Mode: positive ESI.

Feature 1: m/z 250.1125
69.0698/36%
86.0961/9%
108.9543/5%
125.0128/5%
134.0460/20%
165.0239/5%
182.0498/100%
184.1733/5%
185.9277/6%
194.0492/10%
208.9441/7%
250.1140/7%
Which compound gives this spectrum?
Tentatively N-(3-methylbut-2-enyl)-2-methylsulfanyl-7H-purin-6-amine, CSc1nc(NCC=C(C)C)c2[nH]cnc2n1 (C11H15N5S, [M+H]+). (p = 0.59). Eluted at 6.9 min.
Structure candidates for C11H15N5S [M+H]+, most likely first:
  N-(3-methylbut-2-enyl)-2-methylsulfanyl-7H-purin-6-amine, CSc1nc(NCC=C(C)C)c2[nH]cnc2n1, p=0.59
  other, p=0.41
Peak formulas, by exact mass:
  250.1140 = C11H16N5S+ (precursor)
  194.0492 = C7H8N5S+ (loss of C4H8)
  182.0498 = C6H8N5S+ (loss of C5H8)
  134.0460 = C5H4N5+ (loss of C6H12S)
  86.0961 = C5H12N+ (loss of C6H4N4S)
  69.0698 = C5H9+ (loss of C6H7N5S)

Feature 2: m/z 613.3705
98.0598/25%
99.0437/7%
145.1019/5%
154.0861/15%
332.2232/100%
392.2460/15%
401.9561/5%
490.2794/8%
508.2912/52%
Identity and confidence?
Low-mass fragments fit 154.0861 C8H12NO2+, 99.0437 C5H7O2+, 98.0598 C5H8NO+. No confident formula. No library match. Eluted at 7.2 min.

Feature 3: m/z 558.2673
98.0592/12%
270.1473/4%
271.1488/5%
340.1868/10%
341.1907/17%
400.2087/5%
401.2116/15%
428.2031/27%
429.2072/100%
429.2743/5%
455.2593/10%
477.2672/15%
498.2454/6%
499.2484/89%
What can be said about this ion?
The ion is C28H41NNaO9+. This scan alone may not settle the call. Eluted at 7.2 min.

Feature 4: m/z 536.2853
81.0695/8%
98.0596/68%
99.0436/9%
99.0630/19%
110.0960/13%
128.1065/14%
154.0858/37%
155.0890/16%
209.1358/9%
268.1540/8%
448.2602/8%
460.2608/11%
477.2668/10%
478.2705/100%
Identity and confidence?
The ion is C28H42NO9+. Much of the strong signal is not assigned to this ion. Eluted at 7.2 min.

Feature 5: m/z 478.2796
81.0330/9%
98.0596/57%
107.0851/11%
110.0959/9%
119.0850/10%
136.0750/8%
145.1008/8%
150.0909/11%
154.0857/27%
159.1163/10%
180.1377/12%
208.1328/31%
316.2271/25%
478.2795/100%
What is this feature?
Ion C26H40NO7+, likely [M+H]+ of C26H39NO7; structure open. (p = 0.82). Eluted at 6.9 min.
Structure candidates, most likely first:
  CC(=O)OC(C)C=CC(=O)NC1CC(C)C(CC=C(C)C=CC2OCCC3(CO3)C2O)OC1C as [M+H]+, p=0.43
  CC(=CCC1OC(C)C(NC(=O)C=CC(C)O)CC1C)CCC1OC(CC(=O)O)CC2(CO2)C1O as [M+H-H2O]+, p=0.04
  other, p=0.53
Peak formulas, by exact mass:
  478.2795 = C26H40NO7+ (precursor)
  316.2271 = C20H30NO2+ (loss of C6H10O5)
  208.1328 = C12H18NO2+
  180.1377 = C11H18NO+
  159.1163 = C12H15+
  154.0857 = C8H12NO2+
  150.0909 = C9H12NO+
  145.1008 = C11H13+
  136.0750 = C8H10NO+
  119.0850 = C9H11+
  110.0959 = C7H12N+
  107.0851 = C8H11+
  98.0596 = C5H8NO+
  81.0330 = C5H5O+

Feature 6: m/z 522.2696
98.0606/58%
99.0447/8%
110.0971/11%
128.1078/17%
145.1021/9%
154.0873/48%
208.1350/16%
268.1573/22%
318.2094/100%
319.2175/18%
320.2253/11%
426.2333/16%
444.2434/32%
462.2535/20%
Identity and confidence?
Low-mass fragments fit 98.0606 C5H8NO+. No confident formula. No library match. Eluted at 6.9 min.

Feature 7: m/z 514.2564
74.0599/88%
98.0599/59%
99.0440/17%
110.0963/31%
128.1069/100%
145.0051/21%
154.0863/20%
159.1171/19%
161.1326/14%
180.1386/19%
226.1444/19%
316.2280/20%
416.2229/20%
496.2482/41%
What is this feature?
Low-mass fragments fit 161.1326 C12H17+, 159.1171 C12H15+, 154.0863 C8H12NO2+, 128.1069 C7H14NO+, 110.0963 C7H12N+, 99.0440 C5H7O2+, 98.0599 C5H8NO+, 74.0599 C3H8NO+. Ranked ion formulas (unconfirmed): C30H37NNaO5+ (94% of fragment height). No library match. Eluted at 7.1 min.

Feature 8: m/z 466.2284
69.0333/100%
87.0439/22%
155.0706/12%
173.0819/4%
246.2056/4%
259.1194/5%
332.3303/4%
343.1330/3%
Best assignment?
Tentatively CC(O)CC(=O)OC(C)CC(=O)OC(C)CC(=O)OC(C)CC(=O)OC(C)CC(=O)O (C20H32O11, [M+NH4]+). Likely class: Carboxylic acids and derivatives. (p = 0.66). Eluted at 6.9 min.
Structure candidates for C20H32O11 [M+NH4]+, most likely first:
  CC(O)CC(=O)OC(C)CC(=O)OC(C)CC(=O)OC(C)CC(=O)OC(C)CC(=O)O, p=0.66
  other, p=0.34
Peak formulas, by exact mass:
  155.0706 = C8H11O3+
  87.0439 = C4H7O2+
  69.0333 = C4H5O+

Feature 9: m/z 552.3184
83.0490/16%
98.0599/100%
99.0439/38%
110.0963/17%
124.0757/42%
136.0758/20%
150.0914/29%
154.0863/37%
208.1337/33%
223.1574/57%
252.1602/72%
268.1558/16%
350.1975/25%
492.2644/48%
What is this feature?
Ion C29H46NO9+, likely [M+H]+ of C29H45NO9; structure open. This scan alone may not settle the call. (p = 0.78). Eluted at 7.4 min.
Peak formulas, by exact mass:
  252.1602 = C14H22NO3+
  223.1574 = C13H21NO2+•
  208.1337 = C12H18NO2+
  154.0863 = C8H12NO2+
  150.0914 = C9H12NO+
  136.0758 = C8H10NO+
  124.0757 = C7H10NO+
  110.0963 = C7H12N+
  99.0439 = C5H7O2+
  98.0599 = C5H8NO+
  83.0490 = C5H7O+

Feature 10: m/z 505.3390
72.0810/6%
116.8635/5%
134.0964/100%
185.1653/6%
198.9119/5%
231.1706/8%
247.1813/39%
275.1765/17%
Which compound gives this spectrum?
[M+H]+ of C27H44N4O5; a weak lead is CC(C)CC(N)C(=O)NC(CC(C)C)C(=O)NC(CC(C)C)C(=O)NC(Cc1ccccc1)C(=O)O or something close to it. Likely class: Polypeptides. This scan alone may not settle the call. (p = 0.51). Eluted at 6.3 min.
Structure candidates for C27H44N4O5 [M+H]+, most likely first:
  CC(C)CC(N)C(=O)NC(CC(C)C)C(=O)NC(CC(C)C)C(=O)NC(Cc1ccccc1)C(=O)O, p=0.13
  CCC(C)C(N)C(=O)NC(C(=O)NC(C(=O)NC(Cc1ccccc1)C(=O)O)C(C)CC)C(C)CC, p=0.05
  other, p=0.82
Peak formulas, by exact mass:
  247.1813 = C15H23N2O+
  231.1706 = C11H23N2O3+
  185.1653 = C10H21N2O+
  134.0964 = C9H12N+
  72.0810 = C4H10N+

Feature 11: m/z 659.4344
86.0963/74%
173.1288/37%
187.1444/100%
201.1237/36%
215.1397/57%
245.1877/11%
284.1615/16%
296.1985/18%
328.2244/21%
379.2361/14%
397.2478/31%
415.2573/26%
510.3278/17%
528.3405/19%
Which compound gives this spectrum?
Low-mass fragments fit 173.1288 C8H17N2O2+, 86.0963 C5H12N+. Commonly read as 86.0963 (leucine or isoleucine immonium), though other structures fit. Ranked ion formulas (unconfirmed): C31H59N6O9+ (94% of fragment height). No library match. Eluted at 6.4 min.

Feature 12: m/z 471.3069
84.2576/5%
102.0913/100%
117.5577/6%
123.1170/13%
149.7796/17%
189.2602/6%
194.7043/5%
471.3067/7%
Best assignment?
Ion formula probably C24H43N2O7+. This scan alone may not settle the call. (p = 0.78). Eluted at 7.1 min.
Peak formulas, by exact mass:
  471.3067 = C24H43N2O7+ (precursor)
  123.1170 = C9H15+
  102.0913 = C5H12NO+

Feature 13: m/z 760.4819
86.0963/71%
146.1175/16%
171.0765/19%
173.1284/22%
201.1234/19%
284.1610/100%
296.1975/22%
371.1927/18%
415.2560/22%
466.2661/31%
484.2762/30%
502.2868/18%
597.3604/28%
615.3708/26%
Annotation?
Low-mass fragments fit 173.1284 C8H17N2O2+, 171.0765 C7H11N2O3+, 146.1175 C7H16NO2+, 86.0963 C5H12N+. Commonly read as 86.0963 (leucine or isoleucine immonium), though other structures fit. No confident formula. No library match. Eluted at 6.7 min.

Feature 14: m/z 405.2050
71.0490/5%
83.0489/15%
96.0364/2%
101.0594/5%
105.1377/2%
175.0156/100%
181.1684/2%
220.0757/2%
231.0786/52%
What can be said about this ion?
Low-mass fragments fit 101.0594 C5H9O2+, 83.0489 C5H7O+. No confident formula. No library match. Eluted at 7.0 min.

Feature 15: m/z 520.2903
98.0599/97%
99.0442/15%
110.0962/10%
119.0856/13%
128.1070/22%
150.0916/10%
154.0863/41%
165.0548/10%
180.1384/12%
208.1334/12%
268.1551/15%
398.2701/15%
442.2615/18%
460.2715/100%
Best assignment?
The ion is C28H42NO8+. (p = 0.99). Eluted at 6.9 min.
Peak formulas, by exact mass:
  398.2701 = C25H36NO3+ (loss of C3H6O5)
  268.1551 = C14H22NO4+
  208.1334 = C12H18NO2+
  180.1384 = C11H18NO+
  165.0548 = C9H9O3+
  154.0863 = C8H12NO2+
  150.0916 = C9H12NO+
  128.1070 = C7H14NO+
  119.0856 = C9H11+
  110.0962 = C7H12N+
  99.0442 = C5H7O2+
  98.0599 = C5H8NO+

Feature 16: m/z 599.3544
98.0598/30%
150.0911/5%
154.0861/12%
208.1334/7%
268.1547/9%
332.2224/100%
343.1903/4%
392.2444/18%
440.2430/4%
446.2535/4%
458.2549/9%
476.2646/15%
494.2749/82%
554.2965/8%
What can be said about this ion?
Low-mass fragments fit 154.0861 C8H12NO2+, 98.0598 C5H8NO+. No confident formula. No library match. Eluted at 6.3 min.

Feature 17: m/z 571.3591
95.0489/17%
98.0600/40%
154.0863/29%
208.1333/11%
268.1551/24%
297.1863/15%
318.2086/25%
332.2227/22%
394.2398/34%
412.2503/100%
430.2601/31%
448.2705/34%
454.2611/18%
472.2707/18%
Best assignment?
Low-mass fragments fit 154.0863 C8H12NO2+, 98.0600 C5H8NO+, 95.0489 C6H7O+. No confident formula. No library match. Eluted at 6.8 min.

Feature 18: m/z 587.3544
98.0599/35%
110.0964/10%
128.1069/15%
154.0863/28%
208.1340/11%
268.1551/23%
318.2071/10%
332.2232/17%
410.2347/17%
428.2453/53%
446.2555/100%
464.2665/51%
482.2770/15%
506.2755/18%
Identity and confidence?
Low-mass fragments fit 154.0863 C8H12NO2+, 128.1069 C7H14NO+, 110.0964 C7H12N+, 98.0599 C5H8NO+. No confident formula. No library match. Eluted at 6.4 min.

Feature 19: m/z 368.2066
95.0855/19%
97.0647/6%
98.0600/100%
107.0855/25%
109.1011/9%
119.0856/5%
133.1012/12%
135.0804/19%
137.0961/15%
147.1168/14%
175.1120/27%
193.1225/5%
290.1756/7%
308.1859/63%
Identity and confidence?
Ion C19H30NO6+, likely [M+H]+ of C19H29NO6; structure open. (p = 0.78). Eluted at 7.1 min.
Structure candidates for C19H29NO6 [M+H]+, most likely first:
  CC(=O)OC(C)C=CC(=O)NC1CC(C)C(CC=C(C)C(=O)O)OC1C (in silico), p=0.14
  other, p=0.86
Peak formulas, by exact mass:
  308.1859 = C17H26NO4+ (loss of C2H4O2)
  290.1756 = C17H24NO3+ (loss of C2H6O3)
  193.1225 = C12H17O2+ (loss of C7H13NO4)
  175.1120 = C12H15O+ (loss of C7H15NO5)
  147.1168 = C11H15+
  137.0961 = C9H13O+
  135.0804 = C9H11O+
  133.1012 = C10H13+
  119.0856 = C9H11+
  109.1011 = C8H13+
  107.0855 = C8H11+
  98.0600 = C5H8NO+
  97.0647 = C6H9O+
  95.0855 = C7H11+

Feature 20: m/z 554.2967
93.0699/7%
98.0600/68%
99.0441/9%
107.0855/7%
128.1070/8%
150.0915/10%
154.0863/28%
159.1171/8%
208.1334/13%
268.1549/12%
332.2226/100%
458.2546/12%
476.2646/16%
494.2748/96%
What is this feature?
Ion C28H44NO10+, likely [M+H]+ of C28H43NO10; structure open. (p = 0.75). Eluted at 6.3 min.
Peak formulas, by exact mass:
  494.2748 = C26H40NO8+ (loss of C2H4O2)
  476.2646 = C26H38NO7+ (loss of C2H6O3)
  458.2546 = C26H36NO6+ (loss of C2H8O4)
  332.2226 = C20H30NO3+
  268.1549 = C14H22NO4+
  208.1334 = C12H18NO2+
  159.1171 = C12H15+
  154.0863 = C8H12NO2+
  150.0915 = C9H12NO+
  128.1070 = C7H14NO+
  107.0855 = C8H11+
  99.0441 = C5H7O2+
  98.0600 = C5H8NO+
  93.0699 = C7H9+

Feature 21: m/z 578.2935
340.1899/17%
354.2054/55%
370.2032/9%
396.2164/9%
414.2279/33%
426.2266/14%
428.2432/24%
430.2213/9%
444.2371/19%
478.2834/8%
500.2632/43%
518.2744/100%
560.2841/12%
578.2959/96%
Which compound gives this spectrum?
[M+Na]+ of C28H45NO10; a weak lead is CCC(=O)OC(C)C=CC(=O)NC1CC(C)C(CC=C(C)C=CC2OC(C)(O)C(O)C(O)(CO)C2O)OC1C or something close to it. (p = 0.50). Eluted at 7.1 min.
Structure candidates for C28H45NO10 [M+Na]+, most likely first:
  CCC(=O)OC(C)C=CC(=O)NC1CC(C)C(CC=C(C)C=CC2OC(C)(O)C(O)C(O)(CO)C2O)OC1C, p=0.16
  other, p=0.84
Peak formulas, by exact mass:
  578.2959 = C28H45NNaO10+ (precursor)
  560.2841 = C28H43NNaO9+ (loss of H2O)
  518.2744 = C28H40NO8+ (loss of H5NaO2)
  430.2213 = C22H33NNaO6+ (loss of C6H12O4)
  428.2432 = C25H34NO5+ (loss of C3H11NaO5)
  426.2266 = C25H32NO5+ (loss of C3H13NaO5)

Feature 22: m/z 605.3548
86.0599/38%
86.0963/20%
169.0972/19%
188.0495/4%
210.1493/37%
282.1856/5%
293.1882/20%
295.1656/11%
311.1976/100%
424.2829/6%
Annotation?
Ion formula probably C31H49N4O8+. (p = 0.53). Eluted at 6.9 min.
Peak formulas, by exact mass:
  311.1976 = C16H27N2O4+
  295.1656 = C15H23N2O4+
  293.1882 = C19H23N3+•
  282.1856 = C19H24NO+
  210.1493 = C12H20NO2+
  169.0972 = C8H13N2O2+
  86.0963 = C5H12N+
  86.0599 = C4H8NO+

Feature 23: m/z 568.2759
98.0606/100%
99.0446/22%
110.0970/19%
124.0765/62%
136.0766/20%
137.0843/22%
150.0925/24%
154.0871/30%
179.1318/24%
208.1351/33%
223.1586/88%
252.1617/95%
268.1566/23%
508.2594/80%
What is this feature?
Ion formula probably C28H42NO11+. Another ion of the same compound would help confirm this. Eluted at 6.2 min.

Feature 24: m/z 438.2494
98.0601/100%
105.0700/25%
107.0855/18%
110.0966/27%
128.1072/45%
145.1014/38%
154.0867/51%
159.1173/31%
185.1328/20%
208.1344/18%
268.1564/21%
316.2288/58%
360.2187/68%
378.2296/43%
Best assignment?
Ion C23H36NO7+, likely [M+H]+ of C23H35NO7; structure open. (p = 0.80). Eluted at 7.2 min.
Peak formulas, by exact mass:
  185.1328 = C14H17+
  159.1173 = C12H15+
  154.0867 = C8H12NO2+
  145.1014 = C11H13+
  128.1072 = C7H14NO+
  110.0966 = C7H12N+
  107.0855 = C8H11+
  105.0700 = C8H9+
  98.0601 = C5H8NO+

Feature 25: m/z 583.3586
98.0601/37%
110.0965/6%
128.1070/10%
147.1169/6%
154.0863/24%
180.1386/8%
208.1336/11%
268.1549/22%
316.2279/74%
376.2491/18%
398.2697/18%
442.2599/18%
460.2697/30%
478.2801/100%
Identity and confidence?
Ion C30H51N2O9+, likely [M+NH4]+ of C30H47NO9; structure open. (p = 0.82). Eluted at 6.9 min.
Peak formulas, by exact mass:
  478.2801 = C26H40NO7+ (loss of C4H11NO2)
  376.2491 = C22H34NO4+
  316.2279 = C20H30NO2+
  268.1549 = C14H22NO4+
  208.1336 = C12H18NO2+
  180.1386 = C11H18NO+
  154.0863 = C8H12NO2+
  147.1169 = C11H15+
  128.1070 = C7H14NO+
  110.0965 = C7H12N+
  98.0601 = C5H8NO+

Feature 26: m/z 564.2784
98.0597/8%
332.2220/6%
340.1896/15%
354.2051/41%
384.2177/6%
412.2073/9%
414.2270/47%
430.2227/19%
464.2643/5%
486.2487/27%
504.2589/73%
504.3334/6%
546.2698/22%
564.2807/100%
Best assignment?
[M+Na]+ of C27H43NO10; a weak lead is CC(=O)OC(C)C=CC(=O)NC1CC(C)C(CC=C(C)C=CC2OC(C)(O)C(O)C(O)(CO)C2O)OC1C or something close to it. (p = 0.51). Eluted at 6.4 min.
Structure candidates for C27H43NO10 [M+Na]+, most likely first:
  CC(=O)OC(C)C=CC(=O)NC1CC(C)C(CC=C(C)C=CC2OC(C)(O)C(O)C(O)(CO)C2O)OC1C, p=0.37
  other, p=0.63
Peak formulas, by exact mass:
  564.2807 = C27H43NNaO10+ (precursor)
  504.2589 = C27H38NO8+ (loss of H5NaO2)
  486.2487 = C27H36NO7+ (loss of H7NaO3)
  464.2643 = C25H38NO7+ (loss of C2H5NaO3)
  430.2227 = C24H32NO6+ (loss of C3H11NaO4)
  414.2270 = C24H32NO5+ (loss of C3H11NaO5)
  354.2051 = C20H29NNaO3+
  332.2220 = C20H30NO3+
  98.0597 = C5H8NO+

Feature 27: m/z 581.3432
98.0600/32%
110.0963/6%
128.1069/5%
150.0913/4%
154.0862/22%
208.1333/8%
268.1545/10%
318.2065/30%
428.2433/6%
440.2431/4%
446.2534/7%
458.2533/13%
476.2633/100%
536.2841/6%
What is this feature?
Low-mass fragments fit 154.0862 C8H12NO2+, 128.1069 C7H14NO+, 110.0963 C7H12N+, 98.0600 C5H8NO+. No confident formula. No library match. Eluted at 7.2 min.

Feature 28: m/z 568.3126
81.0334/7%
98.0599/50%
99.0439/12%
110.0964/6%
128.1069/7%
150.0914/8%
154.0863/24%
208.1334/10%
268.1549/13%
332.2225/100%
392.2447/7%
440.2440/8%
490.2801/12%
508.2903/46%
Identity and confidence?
Ion C29H46NO10+, likely [M+H]+ of C29H45NO10; structure open. (p = 0.83). Eluted at 7.2 min.
Structure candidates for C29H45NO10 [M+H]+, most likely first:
  COC(=O)CC1CC(O)(CO)C(O)C(C=CC(C)=CCC2OC(C)C(NC(=O)C=CC(C)OC(C)=O)CC2C)O1 (in silico), p=0.10
  other, p=0.90
Peak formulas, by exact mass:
  508.2903 = C27H42NO8+ (loss of C2H4O2)
  490.2801 = C27H40NO7+ (loss of C2H6O3)
  440.2440 = C26H34NO5+ (loss of C3H12O5)
  332.2225 = C20H30NO3+
  268.1549 = C14H22NO4+
  208.1334 = C12H18NO2+
  154.0863 = C8H12NO2+
  150.0914 = C9H12NO+
  128.1069 = C7H14NO+
  110.0964 = C7H12N+
  99.0439 = C5H7O2+
  98.0599 = C5H8NO+
  81.0334 = C5H5O+

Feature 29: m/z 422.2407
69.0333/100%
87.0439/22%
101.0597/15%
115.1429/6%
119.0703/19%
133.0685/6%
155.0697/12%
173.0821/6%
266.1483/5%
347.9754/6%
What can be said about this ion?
Ion formula probably C19H36NO9+. (p = 0.51). Eluted at 7.2 min.
Peak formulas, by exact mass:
  155.0697 = C8H11O3+
  119.0703 = C5H11O3+
  101.0597 = C5H9O2+
  87.0439 = C4H7O2+
  69.0333 = C4H5O+

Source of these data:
Source: Burkholderia
MS platform: Orbitrap ID-X
Study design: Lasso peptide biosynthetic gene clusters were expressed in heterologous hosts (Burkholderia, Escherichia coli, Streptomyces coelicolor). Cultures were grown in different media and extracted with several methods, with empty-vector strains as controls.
Extract: methanol pellet extraction
Method: Orbitrap ID-X LC-MS/MS
Dataset: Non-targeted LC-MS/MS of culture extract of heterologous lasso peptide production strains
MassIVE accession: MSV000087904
